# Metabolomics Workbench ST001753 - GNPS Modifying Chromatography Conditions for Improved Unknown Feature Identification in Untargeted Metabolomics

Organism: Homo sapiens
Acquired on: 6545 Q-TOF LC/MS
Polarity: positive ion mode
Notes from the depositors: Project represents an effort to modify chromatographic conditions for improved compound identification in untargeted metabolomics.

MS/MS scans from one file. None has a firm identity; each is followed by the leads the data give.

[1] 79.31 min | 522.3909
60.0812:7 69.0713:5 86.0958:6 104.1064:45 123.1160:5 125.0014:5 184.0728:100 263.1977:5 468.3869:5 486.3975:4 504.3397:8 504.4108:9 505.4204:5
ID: C27H57NO6P+; most likely C27H56NO6P as [M+H]+. No structure assigned. Class: Glycerophospholipids.
Peaks: 184.0728 C5H15NO4P+ | 123.1160 C9H15+ | 104.1064 C5H14NO+ | 86.0958 C5H12N+ | 60.0812 C3H10N+

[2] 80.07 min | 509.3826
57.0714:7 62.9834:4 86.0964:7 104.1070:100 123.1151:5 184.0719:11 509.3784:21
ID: Small ions: 104.1070 C5H14NO+, 86.0964 C5H12N+. No formula scored well. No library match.

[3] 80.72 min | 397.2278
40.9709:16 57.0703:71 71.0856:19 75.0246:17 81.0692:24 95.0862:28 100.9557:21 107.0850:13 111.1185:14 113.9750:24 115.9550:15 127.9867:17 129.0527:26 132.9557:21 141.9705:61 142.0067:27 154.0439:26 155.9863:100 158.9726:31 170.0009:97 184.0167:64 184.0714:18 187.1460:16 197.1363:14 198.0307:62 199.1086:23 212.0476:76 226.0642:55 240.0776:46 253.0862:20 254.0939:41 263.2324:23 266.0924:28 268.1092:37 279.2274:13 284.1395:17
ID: Small ions: 107.0850 C8H11+, 95.0862 C7H11+, 81.0692 C6H9+, 71.0856 C5H11+, 57.0703 C4H9+. No formula scored well. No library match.
